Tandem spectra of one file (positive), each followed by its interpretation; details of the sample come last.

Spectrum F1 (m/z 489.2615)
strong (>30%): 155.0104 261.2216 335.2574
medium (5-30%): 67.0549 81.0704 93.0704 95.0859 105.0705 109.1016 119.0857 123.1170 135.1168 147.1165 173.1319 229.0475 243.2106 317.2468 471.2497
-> Ion formula probably C24H42O8P+. Eluted at 367 s.
Assigned peaks: 67.0549 C5H7+; 81.0704 C6H9+; 93.0704 C7H9+; 95.0859 C7H11+; 105.0705 C8H9+; 109.1016 C8H13+; 119.0857 C9H11+; 123.1170 C9H15+; 135.1168 C10H15+; 147.1165 C11H15+; 155.0104 C3H8O5P+; 173.1319 C13H17+; 229.0475 C6H14O7P+; 243.2106 C18H27+; 261.2216 C18H29O+; 317.2468 C21H33O2+; 335.2574 C21H35O3+; 471.2497 C24H40O7P+ (loss of H2O)

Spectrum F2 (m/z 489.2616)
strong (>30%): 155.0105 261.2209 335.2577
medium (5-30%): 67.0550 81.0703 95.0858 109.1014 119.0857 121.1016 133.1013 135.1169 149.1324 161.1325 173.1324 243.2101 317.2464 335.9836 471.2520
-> Ion formula probably C24H42O8P+. Eluted at 368 s.
Assigned peaks: 67.0550 C5H7+; 81.0703 C6H9+; 95.0858 C7H11+; 109.1014 C8H13+; 119.0857 C9H11+; 121.1016 C9H13+; 133.1013 C10H13+; 135.1169 C10H15+; 149.1324 C11H17+; 155.0105 C3H8O5P+; 161.1325 C12H17+; 173.1324 C13H17+; 243.2101 C18H27+; 261.2209 C18H29O+; 317.2464 C21H33O2+; 335.2577 C21H35O3+; 471.2520 C24H40O7P+ (loss of H2O)

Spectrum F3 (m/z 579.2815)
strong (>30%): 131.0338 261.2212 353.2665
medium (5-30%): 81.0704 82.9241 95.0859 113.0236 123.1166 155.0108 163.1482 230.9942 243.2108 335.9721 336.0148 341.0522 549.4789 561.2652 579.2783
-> Likely the lipid SQMG 16:0 (C25H48O11S, [M+Na]+). Eluted at 368 s.
Assigned peaks: 81.0704 C6H9+; 95.0859 C7H11+; 113.0236 C5H5O3+; 123.1166 C9H15+; 131.0338 C5H7O4+; 163.1482 C12H19+; 230.9942 C6H8NaO6S+; 243.2108 C18H27+; 261.2212 C18H29O+; 341.0522 C9H18NaO10S+; 353.2665 C19H38NaO4+; 579.2783 C25H48NaO11S+ precursor

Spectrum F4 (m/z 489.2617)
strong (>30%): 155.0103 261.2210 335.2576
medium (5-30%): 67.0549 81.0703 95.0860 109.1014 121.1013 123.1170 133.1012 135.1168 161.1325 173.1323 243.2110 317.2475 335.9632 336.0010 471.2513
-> Ion formula probably C24H42O8P+. Eluted at 369 s.
Assigned peaks: 67.0549 C5H7+; 81.0703 C6H9+; 95.0860 C7H11+; 109.1014 C8H13+; 121.1013 C9H13+; 123.1170 C9H15+; 133.1012 C10H13+; 135.1168 C10H15+; 155.0103 C3H8O5P+; 161.1325 C12H17+; 173.1323 C13H17+; 243.2110 C18H27+; 261.2210 C18H29O+; 317.2475 C21H33O2+; 335.2576 C21H35O3+; 471.2513 C24H40O7P+ (loss of H2O)

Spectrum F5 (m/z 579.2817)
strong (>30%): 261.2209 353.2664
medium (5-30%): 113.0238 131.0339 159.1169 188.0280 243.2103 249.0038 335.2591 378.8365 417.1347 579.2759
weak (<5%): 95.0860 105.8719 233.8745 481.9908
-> Likely the lipid SQMG 16:0 (C25H48O11S, [M+Na]+). This scan alone may not settle the call. Eluted at 369 s.
Assigned peaks: 95.0860 C7H11+; 113.0238 C5H5O3+; 131.0339 C5H7O4+; 159.1169 C12H15+; 243.2103 C18H27+; 261.2209 C18H29O+; 353.2664 C19H38NaO4+; 579.2759 C25H48NaO11S+ precursor

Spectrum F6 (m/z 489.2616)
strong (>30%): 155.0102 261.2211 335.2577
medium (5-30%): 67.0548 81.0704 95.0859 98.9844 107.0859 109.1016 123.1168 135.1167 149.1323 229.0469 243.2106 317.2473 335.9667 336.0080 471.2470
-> Ion formula probably C24H42O8P+. Eluted at 369 s.
Assigned peaks: 67.0548 C5H7+; 81.0704 C6H9+; 95.0859 C7H11+; 98.9844 H4O4P+; 107.0859 C8H11+; 109.1016 C8H13+; 123.1168 C9H15+; 135.1167 C10H15+; 149.1323 C11H17+; 155.0102 C3H8O5P+; 229.0469 C6H14O7P+; 243.2106 C18H27+; 261.2211 C18H29O+; 317.2473 C21H33O2+; 335.2577 C21H35O3+

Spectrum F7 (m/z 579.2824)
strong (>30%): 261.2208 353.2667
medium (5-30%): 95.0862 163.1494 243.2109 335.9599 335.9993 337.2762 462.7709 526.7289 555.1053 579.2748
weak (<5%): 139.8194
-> Likely the lipid SQMG 16:0 (C25H48O11S, [M+Na]+). This scan alone may not settle the call. Eluted at 370 s.
Assigned peaks: 95.0862 C7H11+; 243.2109 C18H27+; 261.2208 C18H29O+; 353.2667 C19H38NaO4+; 579.2748 C25H48NaO11S+ precursor

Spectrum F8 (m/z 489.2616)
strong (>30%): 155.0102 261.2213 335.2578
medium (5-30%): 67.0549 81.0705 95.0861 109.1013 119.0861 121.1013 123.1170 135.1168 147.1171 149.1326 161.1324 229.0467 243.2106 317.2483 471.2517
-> Ion formula probably C24H42O8P+. Likely class: Glycerophospholipids. Eluted at 370 s.
Assigned peaks: 67.0549 C5H7+; 81.0705 C6H9+; 95.0861 C7H11+; 109.1013 C8H13+; 119.0861 C9H11+; 121.1013 C9H13+; 123.1170 C9H15+; 135.1168 C10H15+; 147.1171 C11H15+; 149.1326 C11H17+; 155.0102 C3H8O5P+; 161.1324 C12H17+; 229.0467 C6H14O7P+; 243.2106 C18H27+; 261.2213 C18H29O+; 317.2483 C21H33O2+; 335.2578 C21H35O3+; 471.2517 C24H40O7P+ (loss of H2O)

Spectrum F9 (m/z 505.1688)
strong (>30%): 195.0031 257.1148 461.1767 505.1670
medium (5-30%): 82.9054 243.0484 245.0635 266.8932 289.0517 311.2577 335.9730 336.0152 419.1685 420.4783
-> The ion is C23H30NaO11+. This scan alone may not settle the call. Eluted at 370 s.
Assigned peaks: 243.0484 C8H12NaO7+; 245.0635 C8H14NaO7+; 257.1148 C14H18NaO3+; 419.1685 C20H28NaO8+ (loss of C3H2O3); 461.1767 C22H30NaO9+ (loss of CO2); 505.1670 C23H30NaO11+ precursor

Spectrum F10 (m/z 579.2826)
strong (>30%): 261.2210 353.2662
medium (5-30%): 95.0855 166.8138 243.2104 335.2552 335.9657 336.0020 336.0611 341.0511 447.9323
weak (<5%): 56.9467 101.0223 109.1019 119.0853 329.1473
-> Likely the lipid SQMG 16:0 (C25H48O11S, [M+Na]+). This scan alone may not settle the call. Eluted at 371 s.
Assigned peaks: 95.0855 C7H11+; 109.1019 C8H13+; 119.0853 C9H11+; 243.2104 C18H27+; 261.2210 C18H29O+; 335.2552 C19H36NaO3+; 341.0511 C9H18NaO10S+; 353.2662 C19H38NaO4+

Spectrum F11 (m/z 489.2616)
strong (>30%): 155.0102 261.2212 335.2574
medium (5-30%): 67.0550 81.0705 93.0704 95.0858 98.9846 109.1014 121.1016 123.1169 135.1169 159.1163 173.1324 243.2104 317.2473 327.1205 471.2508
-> Ion formula probably C24H42O8P+. Eluted at 371 s.
Assigned peaks: 67.0550 C5H7+; 81.0705 C6H9+; 93.0704 C7H9+; 95.0858 C7H11+; 98.9846 H4O4P+; 109.1014 C8H13+; 121.1016 C9H13+; 123.1169 C9H15+; 135.1169 C10H15+; 155.0102 C3H8O5P+; 159.1163 C12H15+; 173.1324 C13H17+; 243.2104 C18H27+; 261.2212 C18H29O+; 317.2473 C21H33O2+; 327.1205 C12H24O8P+; 335.2574 C21H35O3+; 471.2508 C24H40O7P+ (loss of H2O)

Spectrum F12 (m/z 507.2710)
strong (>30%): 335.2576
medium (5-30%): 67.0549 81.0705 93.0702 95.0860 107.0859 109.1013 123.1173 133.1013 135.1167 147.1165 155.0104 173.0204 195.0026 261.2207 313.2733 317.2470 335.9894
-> Likely the lipid LPG 18:3 (C24H43O9P, [M+H]+). Eluted at 371 s.
Assigned peaks: 67.0549 C5H7+; 81.0705 C6H9+; 93.0702 C7H9+; 95.0860 C7H11+; 107.0859 C8H11+; 109.1013 C8H13+; 123.1173 C9H15+; 133.1013 C10H13+; 135.1167 C10H15+; 147.1165 C11H15+; 155.0104 C3H8O5P+; 173.0204 C3H10O6P+; 261.2207 C18H29O+; 313.2733 C19H37O3+; 317.2470 C21H33O2+; 335.2576 C21H35O3+

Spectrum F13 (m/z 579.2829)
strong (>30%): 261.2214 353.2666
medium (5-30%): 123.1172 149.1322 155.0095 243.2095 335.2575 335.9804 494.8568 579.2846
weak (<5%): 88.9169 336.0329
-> Likely the lipid SQMG 16:0 (C25H48O11S, [M+Na]+). This scan alone may not settle the call. Eluted at 372 s.
Assigned peaks: 123.1172 C9H15+; 149.1322 C11H17+; 261.2214 C18H29O+; 335.2575 C19H36NaO3+; 353.2666 C19H38NaO4+; 579.2846 C25H48NaO11S+ precursor

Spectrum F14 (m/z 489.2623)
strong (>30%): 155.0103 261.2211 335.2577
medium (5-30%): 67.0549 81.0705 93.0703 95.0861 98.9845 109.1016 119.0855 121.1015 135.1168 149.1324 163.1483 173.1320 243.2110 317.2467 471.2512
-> Ion formula probably C24H42O8P+. Eluted at 372 s.
Assigned peaks: 67.0549 C5H7+; 81.0705 C6H9+; 93.0703 C7H9+; 95.0861 C7H11+; 98.9845 H4O4P+; 109.1016 C8H13+; 119.0855 C9H11+; 121.1015 C9H13+; 135.1168 C10H15+; 149.1324 C11H17+; 155.0103 C3H8O5P+; 163.1483 C12H19+; 173.1320 C13H17+; 243.2110 C18H27+; 261.2211 C18H29O+; 317.2467 C21H33O2+; 335.2577 C21H35O3+; 471.2512 C24H40O7P+ (loss of H2O)

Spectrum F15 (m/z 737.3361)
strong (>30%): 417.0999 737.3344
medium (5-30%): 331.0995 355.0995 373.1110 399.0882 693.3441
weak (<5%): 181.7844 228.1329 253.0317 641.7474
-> Ion C35H54NaO15+, likely [M+Na]+ of C35H54O15; structure open. Eluted at 372 s.
Assigned peaks: 253.0317 C9H10NaO7+; 331.0995 C12H20NaO9+; 355.0995 C14H20NaO9+; 373.1110 C14H22NaO10+; 417.0999 C15H22NaO12+; 693.3441 C34H54NaO13+ (loss of CO2); 737.3344 C35H54NaO15+ precursor

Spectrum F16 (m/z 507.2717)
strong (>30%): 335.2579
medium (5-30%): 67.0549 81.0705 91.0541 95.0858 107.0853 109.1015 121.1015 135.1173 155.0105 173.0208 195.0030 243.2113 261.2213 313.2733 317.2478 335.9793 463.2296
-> Likely the lipid LPG 18:3 (C24H43O9P, [M+H]+). Eluted at 372 s.
Assigned peaks: 67.0549 C5H7+; 81.0705 C6H9+; 91.0541 C7H7+; 95.0858 C7H11+; 107.0853 C8H11+; 109.1015 C8H13+; 121.1015 C9H13+; 135.1173 C10H15+; 155.0105 C3H8O5P+; 173.0208 C3H10O6P+; 243.2113 C18H27+; 261.2213 C18H29O+; 313.2733 C19H37O3+; 317.2478 C21H33O2+; 335.2579 C21H35O3+

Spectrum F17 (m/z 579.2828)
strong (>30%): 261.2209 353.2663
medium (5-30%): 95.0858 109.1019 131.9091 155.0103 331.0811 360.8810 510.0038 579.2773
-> Likely the lipid SQMG 16:0 (C25H48O11S, [M+Na]+). This scan alone may not settle the call. Eluted at 373 s.
Assigned peaks: 95.0858 C7H11+; 109.1019 C8H13+; 261.2209 C18H29O+; 331.0811 C12H20NaO7S+; 353.2663 C19H38NaO4+; 579.2773 C25H48NaO11S+ precursor

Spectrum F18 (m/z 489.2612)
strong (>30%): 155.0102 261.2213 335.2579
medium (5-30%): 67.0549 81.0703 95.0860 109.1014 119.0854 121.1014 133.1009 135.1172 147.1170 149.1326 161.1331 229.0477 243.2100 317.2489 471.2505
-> Ion formula probably C24H42O8P+. Likely class: Glycerophospholipids. Eluted at 374 s.
Assigned peaks: 67.0549 C5H7+; 81.0703 C6H9+; 95.0860 C7H11+; 109.1014 C8H13+; 119.0854 C9H11+; 121.1014 C9H13+; 133.1009 C10H13+; 135.1172 C10H15+; 147.1170 C11H15+; 149.1326 C11H17+; 155.0102 C3H8O5P+; 161.1331 C12H17+; 229.0477 C6H14O7P+; 243.2100 C18H27+; 261.2213 C18H29O+; 317.2489 C21H33O2+; 335.2579 C21H35O3+; 471.2505 C24H40O7P+ (loss of H2O)

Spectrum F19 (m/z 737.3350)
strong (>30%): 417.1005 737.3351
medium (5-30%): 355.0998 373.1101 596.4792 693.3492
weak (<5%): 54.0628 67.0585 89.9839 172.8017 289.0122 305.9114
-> Ion C35H54NaO15+, likely [M+Na]+ of C35H54O15; structure open. Eluted at 375 s.
Assigned peaks: 355.0998 C14H20NaO9+; 373.1101 C14H22NaO10+; 417.1005 C15H22NaO12+; 693.3492 C34H54NaO13+ (loss of CO2); 737.3351 C35H54NaO15+ precursor

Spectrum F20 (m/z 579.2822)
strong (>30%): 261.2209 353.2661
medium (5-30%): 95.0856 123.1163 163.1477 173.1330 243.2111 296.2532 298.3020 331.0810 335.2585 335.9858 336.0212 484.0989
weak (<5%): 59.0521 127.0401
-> Likely the lipid SQMG 16:0 (C25H48O11S, [M+Na]+). This scan alone may not settle the call. Eluted at 375 s.
Assigned peaks: 95.0856 C7H11+; 123.1163 C9H15+; 163.1477 C12H19+; 173.1330 C13H17+; 243.2111 C18H27+; 261.2209 C18H29O+; 331.0810 C12H20NaO7S+; 353.2661 C19H38NaO4+

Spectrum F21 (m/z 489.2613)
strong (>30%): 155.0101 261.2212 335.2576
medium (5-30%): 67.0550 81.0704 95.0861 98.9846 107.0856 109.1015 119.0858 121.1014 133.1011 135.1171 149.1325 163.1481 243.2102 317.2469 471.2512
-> Ion formula probably C24H42O8P+. Likely class: Glycerophospholipids. Eluted at 375 s.
Assigned peaks: 67.0550 C5H7+; 81.0704 C6H9+; 95.0861 C7H11+; 98.9846 H4O4P+; 107.0856 C8H11+; 109.1015 C8H13+; 119.0858 C9H11+; 121.1014 C9H13+; 133.1011 C10H13+; 135.1171 C10H15+; 149.1325 C11H17+; 155.0101 C3H8O5P+; 163.1481 C12H19+; 243.2102 C18H27+; 261.2212 C18H29O+; 317.2469 C21H33O2+; 335.2576 C21H35O3+; 471.2512 C24H40O7P+ (loss of H2O)

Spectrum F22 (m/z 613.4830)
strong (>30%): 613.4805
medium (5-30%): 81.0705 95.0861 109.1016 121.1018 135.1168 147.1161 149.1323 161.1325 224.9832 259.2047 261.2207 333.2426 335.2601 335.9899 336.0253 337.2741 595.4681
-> Ion formula probably C39H65O5+. Eluted at 375 s.
Assigned peaks: 81.0705 C6H9+; 95.0861 C7H11+; 109.1016 C8H13+; 121.1018 C9H13+; 135.1168 C10H15+; 147.1161 C11H15+; 149.1323 C11H17+; 161.1325 C12H17+; 259.2047 C18H27O+; 261.2207 C18H29O+; 333.2426 C21H33O3+; 335.2601 C21H35O3+; 337.2741 C21H37O3+; 613.4805 C39H65O5+ precursor

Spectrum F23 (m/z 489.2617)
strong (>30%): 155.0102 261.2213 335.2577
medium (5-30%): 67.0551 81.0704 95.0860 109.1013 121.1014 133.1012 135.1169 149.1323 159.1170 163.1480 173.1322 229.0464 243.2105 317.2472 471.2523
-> Ion formula probably C24H42O8P+. Likely class: Glycerophospholipids. Eluted at 376 s.
Assigned peaks: 67.0551 C5H7+; 81.0704 C6H9+; 95.0860 C7H11+; 109.1013 C8H13+; 121.1014 C9H13+; 133.1012 C10H13+; 135.1169 C10H15+; 149.1323 C11H17+; 155.0102 C3H8O5P+; 159.1170 C12H15+; 163.1480 C12H19+; 173.1322 C13H17+; 229.0464 C6H14O7P+; 243.2105 C18H27+; 261.2213 C18H29O+; 317.2472 C21H33O2+; 335.2577 C21H35O3+; 471.2523 C24H40O7P+ (loss of H2O)

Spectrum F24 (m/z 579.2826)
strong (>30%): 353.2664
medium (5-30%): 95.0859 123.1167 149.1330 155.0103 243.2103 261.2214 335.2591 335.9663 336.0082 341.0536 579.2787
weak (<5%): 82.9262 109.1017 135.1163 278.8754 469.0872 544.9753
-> Likely the lipid SQMG 16:0 (C25H48O11S, [M+Na]+). This scan alone may not settle the call. Eluted at 376 s.
Assigned peaks: 95.0859 C7H11+; 109.1017 C8H13+; 123.1167 C9H15+; 149.1330 C11H17+; 243.2103 C18H27+; 261.2214 C18H29O+; 341.0536 C11H17O10S+; 353.2664 C19H38NaO4+; 579.2787 C25H48NaO11S+ precursor

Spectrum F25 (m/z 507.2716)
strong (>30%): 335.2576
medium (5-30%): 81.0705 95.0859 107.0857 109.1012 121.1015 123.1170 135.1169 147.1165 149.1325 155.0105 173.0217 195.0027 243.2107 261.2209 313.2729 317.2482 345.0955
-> Likely the lipid LPG 18:3 (C24H43O9P, [M+H]+). Eluted at 376 s.
Assigned peaks: 81.0705 C6H9+; 95.0859 C7H11+; 107.0857 C8H11+; 109.1012 C8H13+; 121.1015 C9H13+; 123.1170 C9H15+; 135.1169 C10H15+; 147.1165 C11H15+; 149.1325 C11H17+; 155.0105 C3H8O5P+; 173.0217 C3H10O6P+; 243.2107 C18H27+; 261.2209 C18H29O+; 313.2729 C19H37O3+; 317.2482 C21H33O2+; 335.2576 C21H35O3+

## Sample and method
Organism: Stokesia
Acquired on: Orbitrap Fusion
Setting: botanical garden, adult live plants
Material: stem
Study: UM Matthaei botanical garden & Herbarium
